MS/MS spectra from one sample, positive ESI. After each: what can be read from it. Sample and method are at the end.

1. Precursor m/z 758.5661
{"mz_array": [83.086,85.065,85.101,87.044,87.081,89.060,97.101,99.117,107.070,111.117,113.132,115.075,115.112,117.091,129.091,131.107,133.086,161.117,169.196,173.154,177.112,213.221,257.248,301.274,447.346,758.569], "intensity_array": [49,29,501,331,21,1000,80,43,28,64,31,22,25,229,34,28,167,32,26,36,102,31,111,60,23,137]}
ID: Tentatively CCCCCCCCCCCCCCCCOCCOCCOCCOCCOCCOCCOCCOCCOCCOCCOCC(=O)O or a related isomer (C38H76O13, [M+NH4]+). A better scan would help confirm this. RT = 7.6 min.
Possible structures for C38H76O13 [M+NH4]+ (probability): CCCCCCCCCCCCCCCCOCCOCCOCCOCCOCCOCCOCCOCCOCCOCCOCC(=O)O: 55%; other: 45%
Annotated peaks: m/z 83.086 C6H11+; m/z 85.101 C6H13+; m/z 87.044 C4H7O2+; m/z 89.060 C4H9O2+; m/z 97.101 C7H13+; m/z 99.117 C7H15+; m/z 111.117 C8H15+; m/z 117.091 C6H13O2+; m/z 133.086 C6H13O3+; m/z 177.112 C8H17O4+; m/z 257.248 C16H33O2+; m/z 301.274 C18H37O3+; m/z 758.569 C38H80NO13+ precursor

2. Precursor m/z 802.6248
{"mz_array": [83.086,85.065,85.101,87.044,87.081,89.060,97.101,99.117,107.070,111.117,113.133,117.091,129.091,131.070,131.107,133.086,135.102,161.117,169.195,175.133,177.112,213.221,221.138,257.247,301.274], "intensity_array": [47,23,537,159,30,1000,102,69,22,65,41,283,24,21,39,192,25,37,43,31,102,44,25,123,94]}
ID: Tentatively CCCCCCCCCCCCCCCCCOCCOCCOCCOCCOCCOCCOCCOCCOCCOCCOCCOCCO or a related isomer (C41H84O13, [M+NH4]+). RT = 7.6 min.
Annotated peaks: m/z 83.086 C6H11+; m/z 85.101 C6H13+; m/z 87.044 C4H7O2+; m/z 89.060 C4H9O2+; m/z 97.101 C7H13+; m/z 99.117 C7H15+; m/z 111.117 C8H15+; m/z 113.133 C8H17+; m/z 117.091 C6H13O2+; m/z 133.086 C6H13O3+; m/z 169.195 C12H25+; m/z 177.112 C8H17O4+; m/z 213.221 C14H29O+; m/z 257.247 C16H33O2+; m/z 301.274 C18H37O3+

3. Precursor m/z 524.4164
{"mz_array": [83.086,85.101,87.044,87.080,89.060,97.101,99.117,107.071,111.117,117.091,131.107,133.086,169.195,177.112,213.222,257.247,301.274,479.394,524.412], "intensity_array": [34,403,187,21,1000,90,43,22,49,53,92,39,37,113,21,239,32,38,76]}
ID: Ion C27H58NO8+, likely [M+NH4]+ of C27H54O8; structure open. A better scan would help confirm this. RT = 7.6 min.
Annotated peaks: m/z 85.101 C6H13+; m/z 87.044 C4H7O2+; m/z 97.101 C7H13+; m/z 99.117 C7H15+; m/z 111.117 C8H15+; m/z 117.091 C6H13O2+; m/z 131.107 C7H15O2+; m/z 257.247 C16H33O2+; m/z 524.412 C27H58NO8+ precursor

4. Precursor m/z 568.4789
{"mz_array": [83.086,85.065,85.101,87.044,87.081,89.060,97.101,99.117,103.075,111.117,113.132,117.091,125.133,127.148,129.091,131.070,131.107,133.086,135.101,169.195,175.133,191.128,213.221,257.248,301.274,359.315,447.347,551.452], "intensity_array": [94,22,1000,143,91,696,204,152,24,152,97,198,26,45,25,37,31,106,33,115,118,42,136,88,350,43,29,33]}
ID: Tentatively CCCCCCCCCCCCOCC(C)OCC(C)OCC(C)OCC(C)OCCOCCOCCO or a related isomer (C30H62O8, [M+NH4]+). RT = 7.6 min.
Annotated peaks: m/z 83.086 C6H11+; m/z 85.101 C6H13+; m/z 87.044 C4H7O2+; m/z 87.081 C5H11O+; m/z 97.101 C7H13+; m/z 99.117 C7H15+; m/z 111.117 C8H15+; m/z 113.132 C8H17+; m/z 117.091 C6H13O2+; m/z 127.148 C9H19+; m/z 169.195 C12H25+; m/z 175.133 C9H19O3+; m/z 191.128 C9H19O4+; m/z 213.221 C14H29O+; m/z 257.248 C16H33O2+; m/z 301.274 C18H37O3+

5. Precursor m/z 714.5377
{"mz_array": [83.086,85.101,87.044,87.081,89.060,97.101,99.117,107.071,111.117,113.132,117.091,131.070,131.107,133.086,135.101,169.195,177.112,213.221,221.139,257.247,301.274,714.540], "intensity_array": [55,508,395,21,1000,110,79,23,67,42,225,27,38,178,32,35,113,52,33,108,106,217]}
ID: Low-mass fragments fit 133.086 C6H13O3+, 117.091 C6H13O2+, 111.117 C8H15+, 99.117 C7H15+, 97.101 C7H13+, 89.060 C4H9O2+, 87.044 C4H7O2+, 85.101 C6H13+, 83.086 C6H11+. Often a marker: 133.086 (polyethylene glycol unit), 89.060 (polyethylene glycol unit); isomers are possible. RT = 7.6 min

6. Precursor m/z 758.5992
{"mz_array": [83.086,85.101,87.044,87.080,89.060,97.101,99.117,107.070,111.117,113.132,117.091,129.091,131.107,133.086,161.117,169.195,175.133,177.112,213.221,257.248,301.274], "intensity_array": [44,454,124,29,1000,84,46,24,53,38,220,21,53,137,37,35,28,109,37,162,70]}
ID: Tentatively CCCCCCCCCCCCCCCCCOCCOCCOCCOCCOCCOCCOCCOCCOCCOCCOCCO or a related isomer (C39H80O12, [M+NH4]+). RT = 7.7 min.
Annotated peaks: m/z 83.086 C6H11+; m/z 85.101 C6H13+; m/z 87.044 C4H7O2+; m/z 89.060 C4H9O2+; m/z 97.101 C7H13+; m/z 99.117 C7H15+; m/z 111.117 C8H15+; m/z 117.091 C6H13O2+; m/z 131.107 C7H15O2+; m/z 133.086 C6H13O3+; m/z 177.112 C8H17O4+; m/z 257.248 C16H33O2+; m/z 301.274 C18H37O3+

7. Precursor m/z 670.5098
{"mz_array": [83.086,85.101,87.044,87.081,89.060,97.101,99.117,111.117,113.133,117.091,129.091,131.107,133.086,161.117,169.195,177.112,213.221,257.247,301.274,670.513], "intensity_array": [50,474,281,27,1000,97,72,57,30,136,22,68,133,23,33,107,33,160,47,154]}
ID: Ion C34H72NO11+, likely [M+NH4]+ of C34H68O11; structure open. RT = 7.7 min.
Possible structures (probability): C=COCCOCCOCCOCCOCCOCCOCCOCCOCCOCCOCCCCCCCCCCCC as [M+NH4]+: 11%; CCCCCCCCCCCCOCCOCCOCCOCCOCCOCCOCCOCCOCCOCCOCCN as [M+H]+: 6%; other: 83%
Annotated peaks: m/z 83.086 C6H11+; m/z 85.101 C6H13+; m/z 87.044 C4H7O2+; m/z 89.060 C4H9O2+; m/z 97.101 C7H13+; m/z 99.117 C7H15+; m/z 111.117 C8H15+; m/z 117.091 C6H13O2+; m/z 131.107 C7H15O2+; m/z 133.086 C6H13O3+; m/z 177.112 C8H17O4+; m/z 257.247 C16H33O2+; m/z 301.274 C18H37O3+; m/z 670.513 C34H72NO11+ precursor

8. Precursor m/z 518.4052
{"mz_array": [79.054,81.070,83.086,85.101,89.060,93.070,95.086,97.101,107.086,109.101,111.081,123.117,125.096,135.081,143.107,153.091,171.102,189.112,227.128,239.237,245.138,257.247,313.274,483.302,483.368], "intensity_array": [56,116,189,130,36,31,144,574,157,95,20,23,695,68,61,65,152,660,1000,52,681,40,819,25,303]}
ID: Ion formula probably C28H56NO7+. RT = 7.7 min.
Annotated peaks: m/z 79.054 C6H7+; m/z 81.070 C6H9+; m/z 83.086 C6H11+; m/z 85.101 C6H13+; m/z 95.086 C7H11+; m/z 97.101 C7H13+; m/z 107.086 C8H11+; m/z 109.101 C8H13+; m/z 125.096 C8H13O+; m/z 135.081 C9H11O+; m/z 143.107 C8H15O2+; m/z 153.091 C9H13O2+; m/z 171.102 C9H15O3+; m/z 189.112 C9H17O4+; m/z 227.128 C12H19O4+; m/z 239.237 C16H31O+; m/z 245.138 C12H21O5+; m/z 313.274 C19H37O3+; m/z 483.368 C28H51O6+ (loss of H2O + NH3)

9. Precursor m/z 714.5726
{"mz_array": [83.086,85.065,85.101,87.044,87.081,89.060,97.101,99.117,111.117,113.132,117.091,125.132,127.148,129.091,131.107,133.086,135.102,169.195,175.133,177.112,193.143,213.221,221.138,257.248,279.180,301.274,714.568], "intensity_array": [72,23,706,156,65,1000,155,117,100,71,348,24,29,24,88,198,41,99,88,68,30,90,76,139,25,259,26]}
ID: Tentatively CCCCCCCCCCCCCCCCCOCCOCCOCCOCCOCCOCCOCCOCCOCCOCCO or a related isomer (C37H76O11, [M+NH4]+). Class: Organooxygen compounds. RT = 7.7 min.
Annotated peaks: m/z 83.086 C6H11+; m/z 85.101 C6H13+; m/z 87.044 C4H7O2+; m/z 87.081 C5H11O+; m/z 97.101 C7H13+; m/z 99.117 C7H15+; m/z 111.117 C8H15+; m/z 113.132 C8H17+; m/z 117.091 C6H13O2+; m/z 131.107 C7H15O2+; m/z 135.102 C6H15O3+; m/z 169.195 C12H25+; m/z 175.133 C9H19O3+; m/z 213.221 C14H29O+; m/z 257.248 C16H33O2+; m/z 301.274 C18H37O3+; m/z 714.568 C37H80NO11+ precursor

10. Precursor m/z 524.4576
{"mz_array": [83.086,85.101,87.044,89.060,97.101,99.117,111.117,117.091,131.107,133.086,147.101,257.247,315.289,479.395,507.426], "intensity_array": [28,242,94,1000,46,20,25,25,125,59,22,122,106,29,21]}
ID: Low-mass fragments fit 133.086 C6H13O3+, 131.107 C7H15O2+, 89.060 C4H9O2+, 87.044 C4H7O2+, 85.101 C6H13+. Often a marker: 89.060 (polyethylene glycol unit); isomers are possible. RT = 7.7 min

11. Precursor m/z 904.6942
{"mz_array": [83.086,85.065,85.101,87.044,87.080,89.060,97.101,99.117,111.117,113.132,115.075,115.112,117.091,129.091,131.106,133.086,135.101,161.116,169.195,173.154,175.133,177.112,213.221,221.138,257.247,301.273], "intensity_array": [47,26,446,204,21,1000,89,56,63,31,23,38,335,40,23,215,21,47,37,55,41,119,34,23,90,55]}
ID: Ion C46H98NO15+, likely [M+NH4]+ of C46H94O15; structure open. Class: Organooxygen compounds. RT = 7.7 min.
Possible structures for C46H94O15 [M+NH4]+ (probability): CCCCCCCCCCCCCCCCCCOCCOCCOCCOCCOCCOCCOCCOCCOCCOCCOCCOCCOCCOCCO: 48%; other: 52%
Annotated peaks: m/z 83.086 C6H11+; m/z 85.101 C6H13+; m/z 87.044 C4H7O2+; m/z 89.060 C4H9O2+; m/z 97.101 C7H13+; m/z 99.117 C7H15+; m/z 111.117 C8H15+; m/z 117.091 C6H13O2+; m/z 133.086 C6H13O3+; m/z 161.116 C8H17O3+; m/z 173.154 C10H21O2+; m/z 175.133 C9H19O3+; m/z 177.112 C8H17O4+; m/z 257.247 C16H33O2+; m/z 301.273 C18H37O3+

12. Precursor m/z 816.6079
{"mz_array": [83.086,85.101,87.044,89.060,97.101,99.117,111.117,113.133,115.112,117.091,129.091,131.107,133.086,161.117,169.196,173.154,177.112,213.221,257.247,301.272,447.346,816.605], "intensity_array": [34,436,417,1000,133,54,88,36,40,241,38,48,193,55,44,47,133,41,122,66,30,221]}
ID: Low-mass fragments fit 161.117 C8H17O3+, 133.086 C6H13O3+, 117.091 C6H13O2+, 111.117 C8H15+, 99.117 C7H15+, 97.101 C7H13+, 89.060 C4H9O2+, 87.044 C4H7O2+, 85.101 C6H13+. Often a marker: 133.086 (polyethylene glycol unit), 89.060 (polyethylene glycol unit); isomers are possible. RT = 7.7 min

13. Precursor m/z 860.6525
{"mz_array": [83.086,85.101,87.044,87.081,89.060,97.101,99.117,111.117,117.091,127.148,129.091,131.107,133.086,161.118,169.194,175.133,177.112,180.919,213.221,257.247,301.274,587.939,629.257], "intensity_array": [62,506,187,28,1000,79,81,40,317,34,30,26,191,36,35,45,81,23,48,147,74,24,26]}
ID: Ion formula probably C44H92NO14+. What was isolated is the M+2 isotope of that ion. RT = 7.8 min

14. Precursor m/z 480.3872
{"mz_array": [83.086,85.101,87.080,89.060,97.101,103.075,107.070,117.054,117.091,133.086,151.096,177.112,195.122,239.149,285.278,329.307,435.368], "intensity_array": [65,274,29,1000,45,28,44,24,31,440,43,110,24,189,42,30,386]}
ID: Ion formula probably C25H54NO7+. RT = 7.8 min.
Annotated peaks: m/z 83.086 C6H11+; m/z 85.101 C6H13+; m/z 97.101 C7H13+; m/z 107.070 C4H11O3+; m/z 151.096 C6H15O4+; m/z 239.149 C10H23O6+; m/z 285.278 C18H37O2+ (loss of C7H17NO5); m/z 435.368 C24H51O6+ (loss of CH3NO)

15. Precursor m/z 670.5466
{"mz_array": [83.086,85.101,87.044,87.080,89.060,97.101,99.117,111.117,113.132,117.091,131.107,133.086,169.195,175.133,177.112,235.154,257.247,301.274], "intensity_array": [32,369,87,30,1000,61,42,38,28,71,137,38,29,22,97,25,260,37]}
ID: Tentatively CCCCCCCCCCCCCCOCC(C)OCC(C)OCC(C)OCCOCCOCCOCCOCCOCCO or a related isomer (C35H72O10, [M+NH4]+). Class: Organooxygen compounds. RT = 7.8 min.
Annotated peaks: m/z 85.101 C6H13+; m/z 87.044 C4H7O2+; m/z 97.101 C7H13+; m/z 99.117 C7H15+; m/z 117.091 C6H13O2+; m/z 131.107 C7H15O2+; m/z 257.247 C16H33O2+

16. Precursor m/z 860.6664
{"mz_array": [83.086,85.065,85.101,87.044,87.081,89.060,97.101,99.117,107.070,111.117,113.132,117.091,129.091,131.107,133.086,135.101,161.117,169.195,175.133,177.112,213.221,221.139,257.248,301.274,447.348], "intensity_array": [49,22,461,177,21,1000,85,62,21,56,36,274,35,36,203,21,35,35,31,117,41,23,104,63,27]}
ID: Tentatively CCCCCCCCCCCCCCCCCCOCCOCCOCCOCCOCCOCCOCCOCCOCCOCCOCCOCCOCCO or a related isomer (C44H90O14, [M+NH4]+). Class: Organooxygen compounds. RT = 7.8 min.
Annotated peaks: m/z 83.086 C6H11+; m/z 85.101 C6H13+; m/z 87.044 C4H7O2+; m/z 89.060 C4H9O2+; m/z 97.101 C7H13+; m/z 99.117 C7H15+; m/z 111.117 C8H15+; m/z 117.091 C6H13O2+; m/z 133.086 C6H13O3+; m/z 177.112 C8H17O4+; m/z 213.221 C14H29O+; m/z 257.248 C16H33O2+; m/z 301.274 C18H37O3+

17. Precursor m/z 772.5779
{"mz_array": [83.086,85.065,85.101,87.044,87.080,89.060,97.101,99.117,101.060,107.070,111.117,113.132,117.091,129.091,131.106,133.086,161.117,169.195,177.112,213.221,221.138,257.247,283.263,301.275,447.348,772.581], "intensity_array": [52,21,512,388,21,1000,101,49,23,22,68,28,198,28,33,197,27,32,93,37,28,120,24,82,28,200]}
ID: Ion formula probably C39H82NO13+. RT = 7.8 min.
Possible structures for C39H78O13 [M+NH4]+ (probability): C=CCOCCOCCOCCOCCOCCOCCOCCOCCOCCOCCOCCOCCOCCCCCCCCCCCC: 38%; CCCCCCCCCCCCOCCOCCOCCOCCOCCOCCOCCOCCOCCOCCOCCOC1CCCCO1: 8%; CCCCCCCCCCCCOCCOCCOCCOCCOCCOCCOCCOCCOCCOCCOCCC(=O)OC(C)(C)C: 3%; other: 51%
Annotated peaks: m/z 83.086 C6H11+; m/z 85.101 C6H13+; m/z 87.044 C4H7O2+; m/z 89.060 C4H9O2+; m/z 97.101 C7H13+; m/z 99.117 C7H15+; m/z 111.117 C8H15+; m/z 117.091 C6H13O2+; m/z 133.086 C6H13O3+; m/z 177.112 C8H17O4+; m/z 257.247 C16H33O2+; m/z 301.275 C18H37O3+; m/z 772.581 C39H82NO13+ precursor

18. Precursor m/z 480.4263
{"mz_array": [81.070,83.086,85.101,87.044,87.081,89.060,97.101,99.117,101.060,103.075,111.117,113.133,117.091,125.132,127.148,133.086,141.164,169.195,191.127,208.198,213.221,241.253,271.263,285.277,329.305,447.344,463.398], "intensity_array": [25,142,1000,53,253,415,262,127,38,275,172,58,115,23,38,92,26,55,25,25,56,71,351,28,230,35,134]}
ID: Ion C26H58NO6+, likely [M+NH4]+ of C26H54O6; structure open. Class: Organooxygen compounds. RT = 7.8 min.
Possible structures for C26H54O6 [M+NH4]+ (probability): CCCCCCCCCCCCOCCOCC(C)OCC(C)OCC(C)OCC(C)O (in silico): 10%; other: 90%
Annotated peaks: m/z 83.086 C6H11+; m/z 85.101 C6H13+; m/z 87.044 C4H7O2+; m/z 87.081 C5H11O+; m/z 97.101 C7H13+; m/z 99.117 C7H15+; m/z 103.075 C5H11O2+; m/z 111.117 C8H15+; m/z 113.133 C8H17+; m/z 117.091 C6H13O2+; m/z 169.195 C12H25+; m/z 213.221 C14H29O+; m/z 241.253 C16H33O+; m/z 463.398 C26H55O6+ (loss of NH3)

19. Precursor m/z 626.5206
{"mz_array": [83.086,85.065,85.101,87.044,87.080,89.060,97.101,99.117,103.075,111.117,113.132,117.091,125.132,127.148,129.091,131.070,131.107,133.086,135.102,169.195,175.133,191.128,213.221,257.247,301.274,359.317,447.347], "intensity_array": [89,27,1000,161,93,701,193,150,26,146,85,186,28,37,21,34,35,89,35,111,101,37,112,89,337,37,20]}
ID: Ion C33H72NO9+, likely [M+NH4]+ of C33H68O9; structure open. Class: Organooxygen compounds. RT = 7.9 min.
Possible structures for C33H68O9 [M+NH4]+ (probability): CCCCCCCCCCCCOCCOCCOCCOC(C)COC(C)COC(C)COC(C)COC(C)CO (in silico): 8%; CCCCCCCCCCCCOCCOCCOCCOCC(C)OCC(C)OCC(C)OCC(C)OCC(C)O (in silico): 3%; other: 89%
Annotated peaks: m/z 83.086 C6H11+; m/z 85.101 C6H13+; m/z 87.044 C4H7O2+; m/z 87.080 C5H11O+; m/z 97.101 C7H13+; m/z 99.117 C7H15+; m/z 111.117 C8H15+; m/z 113.132 C8H17+; m/z 117.091 C6H13O2+; m/z 169.195 C12H25+; m/z 175.133 C9H19O3+; m/z 213.221 C14H29O+; m/z 257.247 C16H33O2+; m/z 301.274 C18H37O3+

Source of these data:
Study organism: Homo sapiens
Instrument: Q Exactive
Extract: ethanol
Material: surface swab
Setting: house
Title: Homechem LCMS data
MassIVE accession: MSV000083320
